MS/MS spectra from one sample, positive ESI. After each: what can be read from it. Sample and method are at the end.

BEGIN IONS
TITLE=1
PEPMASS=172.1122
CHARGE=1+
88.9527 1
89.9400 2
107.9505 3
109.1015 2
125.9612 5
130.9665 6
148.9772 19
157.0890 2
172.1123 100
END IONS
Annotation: Reads as inorganic or metal-containing ion. Estimated probability 0.80. It comes off at 4.6 min.

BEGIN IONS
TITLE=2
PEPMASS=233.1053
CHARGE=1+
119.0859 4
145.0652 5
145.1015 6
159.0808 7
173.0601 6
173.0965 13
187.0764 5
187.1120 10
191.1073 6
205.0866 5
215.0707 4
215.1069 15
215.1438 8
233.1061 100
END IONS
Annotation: No formula scored well. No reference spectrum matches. It comes off at 7.9 min.

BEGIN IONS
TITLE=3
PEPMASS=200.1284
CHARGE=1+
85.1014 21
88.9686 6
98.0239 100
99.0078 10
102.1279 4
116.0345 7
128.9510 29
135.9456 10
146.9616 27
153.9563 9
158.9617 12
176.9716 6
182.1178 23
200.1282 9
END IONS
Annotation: Best ion formula, uncertain: C10H18NO3+. This spectrum alone may not be enough to confirm it. Estimated probability 0.84. It comes off at 7.4 min.
Peak assignments: 85.1014 = C6H13+; 98.0239 = C4H4NO2+; 99.0078 = C4H3O3+; 102.1279 = C6H16N+; 116.0345 = C4H6NO3+; 182.1178 = C10H16NO2+; 200.1282 = C10H18NO3+ precursor
Candidates for C10H17NO3 [M+H]+, with the chance of each: 4-(hexylamino)-4-oxobut-2-enoic acid, CCCCCCNC(=O)C=CC(=O)O: 0.10; not listed: 0.90

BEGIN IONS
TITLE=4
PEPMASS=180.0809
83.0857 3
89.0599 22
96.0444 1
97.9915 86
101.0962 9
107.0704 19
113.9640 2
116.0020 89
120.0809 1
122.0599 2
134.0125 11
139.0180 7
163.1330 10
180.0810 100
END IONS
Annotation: Best ion formula, uncertain: C13H10N+. Possibly formed in the source. Some main peaks are unassigned, so the spectrum may be mixed. It comes off at 4.8 min.

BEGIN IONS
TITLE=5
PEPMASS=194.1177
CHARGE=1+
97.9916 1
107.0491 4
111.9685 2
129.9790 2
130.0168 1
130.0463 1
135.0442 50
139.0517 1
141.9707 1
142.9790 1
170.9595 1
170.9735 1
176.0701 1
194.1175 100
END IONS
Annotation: The ion is C11H16NO2+. A better scan would help confirm this. Estimated probability 0.91. It comes off at 6.4 min.
Peak assignments: 107.0491 = C7H7O+; 135.0442 = C8H7O2+; 194.1175 = C11H16NO2+ precursor

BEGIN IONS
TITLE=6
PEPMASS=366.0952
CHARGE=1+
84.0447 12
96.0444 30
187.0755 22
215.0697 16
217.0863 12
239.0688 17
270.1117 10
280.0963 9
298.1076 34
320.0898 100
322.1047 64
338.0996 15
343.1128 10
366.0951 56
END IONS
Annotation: Best ion formula, uncertain: C18H17NNaO6+. Another ion of the same compound would help confirm this. Estimated probability 0.67. It comes off at 5.5 min.
Peak assignments: 84.0447 = C4H6NO+; 96.0444 = C5H6NO+; 187.0755 = C12H11O2+; 215.0697 = C13H11O3+; 217.0863 = C13H13O3+; 239.0688 = C13H12NaO3+; 280.0963 = C17H14NO3+; 298.1076 = C17H16NO4+; 320.0898 = C17H15NNaO4+; 322.1047 = C17H17NNaO4+; 338.0996 = C17H17NNaO5+; 366.0951 = C18H17NNaO6+ precursor

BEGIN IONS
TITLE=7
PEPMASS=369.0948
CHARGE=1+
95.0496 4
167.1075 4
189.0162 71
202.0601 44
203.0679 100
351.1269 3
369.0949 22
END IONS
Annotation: Best ion formula, uncertain: C18H18NaO7+. Estimated probability 0.68. It comes off at 6.8 min.
Peak assignments: 189.0162 = C8H6NaO4+; 202.0601 = C10H11NaO3+•; 203.0679 = C10H12NaO3+; 369.0949 = C18H18NaO7+ precursor
Candidates for C18H18O7 [M+Na]+, with the chance of each: COc1cc(C2Oc3cc(C=O)cc(OC)c3OC2CO)ccc1O: 0.20; not listed: 0.80

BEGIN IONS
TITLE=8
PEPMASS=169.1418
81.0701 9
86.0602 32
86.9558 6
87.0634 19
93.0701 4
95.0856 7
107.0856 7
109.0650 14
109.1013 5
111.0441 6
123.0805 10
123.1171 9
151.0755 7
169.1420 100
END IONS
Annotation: Likely formula C10H17NO ([M+H]+, ion C10H18NO+). What was isolated is the M+1 isotope of that ion. Estimated probability 0.70. It comes off at 6.4 min.

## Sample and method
Source given for the study: environmental samples
Acquired on: Q Exactive
Study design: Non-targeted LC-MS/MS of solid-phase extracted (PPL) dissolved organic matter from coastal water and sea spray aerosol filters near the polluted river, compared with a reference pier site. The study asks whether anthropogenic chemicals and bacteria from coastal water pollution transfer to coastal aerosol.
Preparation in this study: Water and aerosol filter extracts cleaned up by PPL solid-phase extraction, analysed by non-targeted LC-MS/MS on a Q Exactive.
Material: aerosol filter extract
Study: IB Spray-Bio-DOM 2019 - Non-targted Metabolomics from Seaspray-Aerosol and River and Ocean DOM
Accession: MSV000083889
